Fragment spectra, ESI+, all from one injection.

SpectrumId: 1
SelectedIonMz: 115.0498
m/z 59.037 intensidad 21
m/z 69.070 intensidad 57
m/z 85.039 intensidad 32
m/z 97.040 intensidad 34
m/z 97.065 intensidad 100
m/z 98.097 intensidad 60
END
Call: Precursor loses H2O to 97.040, CH2O to 85.039. Small ions: 97.040 C4H5N2O+, 85.039 C3H5N2O+. No formula scored well. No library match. RT 4.6 min.

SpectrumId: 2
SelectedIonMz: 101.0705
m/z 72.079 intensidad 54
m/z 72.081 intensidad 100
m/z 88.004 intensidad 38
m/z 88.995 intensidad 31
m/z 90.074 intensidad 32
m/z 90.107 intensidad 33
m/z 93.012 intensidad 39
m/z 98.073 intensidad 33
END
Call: Best ion formula, uncertain: C4H9N2O+. RT 4.6 min.

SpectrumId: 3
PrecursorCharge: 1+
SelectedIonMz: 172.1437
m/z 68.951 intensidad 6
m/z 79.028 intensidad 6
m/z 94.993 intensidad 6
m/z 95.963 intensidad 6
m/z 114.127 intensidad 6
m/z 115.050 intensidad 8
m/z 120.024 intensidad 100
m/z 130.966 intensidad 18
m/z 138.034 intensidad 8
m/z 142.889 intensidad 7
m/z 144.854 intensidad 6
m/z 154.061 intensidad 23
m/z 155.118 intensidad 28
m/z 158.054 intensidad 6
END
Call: Precursor loses NH3 to 155.118. Small ions: 114.127 C7H16N+. No formula scored well. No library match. RT 4.6 min.

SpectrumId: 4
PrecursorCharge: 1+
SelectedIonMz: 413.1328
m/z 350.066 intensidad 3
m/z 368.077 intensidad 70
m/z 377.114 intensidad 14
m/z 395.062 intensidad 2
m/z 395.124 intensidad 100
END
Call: Precursor loses H2O to 395.124, 2 H2O to 377.114, C2H7N to 368.077. Formula candidates: C21H21N2O7+, score 0.50. If right, neutral C21H20N2O7, [M+H]+. Assuming C21H21N2O7+: fragment formulas: 395.124 C21H19N2O6+, 377.114 C21H17N2O5+, 368.077 C19H14NO7+. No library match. RT 5.8 min.

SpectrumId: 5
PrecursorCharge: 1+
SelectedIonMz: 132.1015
m/z 51.969 intensidad 5
m/z 67.070 intensidad 5
m/z 86.096 intensidad 26 = C5H12N+ loss of CH2O2
m/z 88.076 intensidad 100 = C4H10NO+ loss of C2H4O
m/z 93.952 intensidad 5
m/z 99.960 intensidad 5
m/z 114.092 intensidad 14 = C6H12NO+ loss of H2O
m/z 115.894 intensidad 6
m/z 128.153 intensidad 5
m/z 128.888 intensidad 5
END
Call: Likely formula C6H13NO2 ([M+H]+, ion C6H14NO2+). RT 5.8 min.

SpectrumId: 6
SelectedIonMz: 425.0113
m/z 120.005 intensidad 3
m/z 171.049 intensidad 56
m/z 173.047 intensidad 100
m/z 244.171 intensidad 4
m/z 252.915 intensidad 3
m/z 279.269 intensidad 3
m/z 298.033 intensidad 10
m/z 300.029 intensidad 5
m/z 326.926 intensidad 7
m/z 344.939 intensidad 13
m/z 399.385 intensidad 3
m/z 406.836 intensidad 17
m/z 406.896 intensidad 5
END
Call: Formula candidates: C10H16N2NaO11P2+, score 0.34. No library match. RT 6.2 min.

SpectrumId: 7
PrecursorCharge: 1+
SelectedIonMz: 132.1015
m/z 73.037 intensidad 4
m/z 78.034 intensidad 9
m/z 84.907 intensidad 4
m/z 86.096 intensidad 19 = C5H12N+ loss of CH2O2
m/z 88.076 intensidad 100 = C4H10NO+ loss of C2H4O
m/z 90.055 intensidad 17 = C3H8NO2+ loss of C3H6
m/z 105.045 intensidad 10
m/z 109.985 intensidad 5
m/z 114.092 intensidad 20 = C6H12NO+ loss of H2O
m/z 128.976 intensidad 4
END
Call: Likely formula C6H13NO2 ([M+H]+, ion C6H14NO2+). RT 6.5 min.

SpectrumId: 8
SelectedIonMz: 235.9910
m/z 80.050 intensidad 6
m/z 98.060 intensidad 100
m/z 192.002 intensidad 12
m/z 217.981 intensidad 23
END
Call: Precursor loses H2O to 217.981, CO2 to 192.002. Formula candidates: C7H11BrNO3+, score 0.23. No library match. RT 6.6 min.

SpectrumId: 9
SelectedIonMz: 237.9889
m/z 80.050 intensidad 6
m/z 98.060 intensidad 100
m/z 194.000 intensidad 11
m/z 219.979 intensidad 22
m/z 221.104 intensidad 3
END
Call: Precursor loses H2O to 219.979, CO2 to 194.000. No formula scored well. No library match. RT 6.6 min.

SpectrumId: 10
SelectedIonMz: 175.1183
m/z 60.056 intensidad 6
m/z 70.065 intensidad 2
m/z 112.087 intensidad 4
m/z 114.103 intensidad 3
m/z 116.071 intensidad 48 = C5H10NO2+ loss of CH5N3
m/z 130.098 intensidad 35 = C5H12N3O+ loss of CH3NO
m/z 140.082 intensidad 3
m/z 157.108 intensidad 68 = C6H13N4O+ loss of H2O
m/z 158.093 intensidad 100 = C6H12N3O2+ loss of NH3
END
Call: Tentatively Arginine, NC(N)=NCCCC(N)C(=O)O or a related isomer (C6H14N4O2, [M+H]+). Class: Carboxylic acids and derivatives. RT 6.9 min.
Chance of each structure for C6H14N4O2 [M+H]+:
Arginine, NC(N)=NCCCC(N)C(=O)O, p=0.44
something else, p=0.56

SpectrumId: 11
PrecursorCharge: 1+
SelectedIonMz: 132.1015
m/z 67.924 intensidad 4
m/z 78.034 intensidad 7
m/z 80.045 intensidad 4
m/z 81.868 intensidad 4
m/z 82.061 intensidad 5
m/z 86.096 intensidad 15 = C5H12N+ loss of CH2O2
m/z 88.076 intensidad 100 = C4H10NO+ loss of C2H4O
m/z 90.055 intensidad 22 = C3H8NO2+ loss of C3H6
m/z 97.057 intensidad 5
m/z 105.045 intensidad 20
m/z 106.850 intensidad 5
m/z 114.092 intensidad 22 = C6H12NO+ loss of H2O
m/z 118.035 intensidad 4
m/z 122.841 intensidad 4
END
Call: Best ion formula, uncertain: C6H14NO2+. This spectrum alone may not be enough to confirm it. RT 7.0 min.

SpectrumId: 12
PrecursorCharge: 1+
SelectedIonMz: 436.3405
m/z 115.984 intensidad 5
m/z 137.949 intensidad 5
m/z 166.022 intensidad 5
m/z 192.169 intensidad 5
m/z 227.195 intensidad 6
m/z 294.287 intensidad 6
m/z 336.229 intensidad 10 = C20H32O4+•
m/z 337.232 intensidad 29
m/z 345.027 intensidad 5
m/z 347.732 intensidad 5
m/z 384.751 intensidad 5
m/z 391.203 intensidad 11
m/z 391.285 intensidad 100 = C24H39O4+ loss of C2H7N
m/z 418.327 intensidad 15
END
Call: Best ion formula, uncertain: C26H46NO4+. RT 7.3 min.

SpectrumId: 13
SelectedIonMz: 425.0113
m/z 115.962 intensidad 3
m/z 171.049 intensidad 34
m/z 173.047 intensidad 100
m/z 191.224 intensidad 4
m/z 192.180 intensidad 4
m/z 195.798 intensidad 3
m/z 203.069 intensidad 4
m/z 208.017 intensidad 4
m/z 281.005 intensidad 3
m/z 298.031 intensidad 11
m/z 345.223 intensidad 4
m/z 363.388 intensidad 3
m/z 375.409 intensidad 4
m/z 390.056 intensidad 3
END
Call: Formula candidates: C10H16N2NaO11P2+, score 0.16. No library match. RT 7.4 min.

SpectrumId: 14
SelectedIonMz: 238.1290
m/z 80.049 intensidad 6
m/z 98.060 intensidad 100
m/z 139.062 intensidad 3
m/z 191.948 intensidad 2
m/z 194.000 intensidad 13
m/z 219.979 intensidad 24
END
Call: Formula candidates: C9H20NO6+, score 0.09. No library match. RT 7.5 min.

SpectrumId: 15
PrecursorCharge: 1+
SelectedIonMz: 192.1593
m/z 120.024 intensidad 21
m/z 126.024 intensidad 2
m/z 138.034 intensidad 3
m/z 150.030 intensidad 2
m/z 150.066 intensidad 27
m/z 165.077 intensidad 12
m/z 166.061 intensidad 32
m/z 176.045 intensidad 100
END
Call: Best ion formula, uncertain: C9H22NO3+. Some main peaks are unassigned, so the spectrum may be mixed. RT 7.6 min.

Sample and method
Source given for the study: environmental samples
Mass spectrometer: LTQ Orbitrap Velos Pro
Sample metadata: treatment: DBNPA biocide; time: day 14; setting: Laurel stream; material: stream water; health: hydraulic fracturing impacted; microcosm type: abiotic
Data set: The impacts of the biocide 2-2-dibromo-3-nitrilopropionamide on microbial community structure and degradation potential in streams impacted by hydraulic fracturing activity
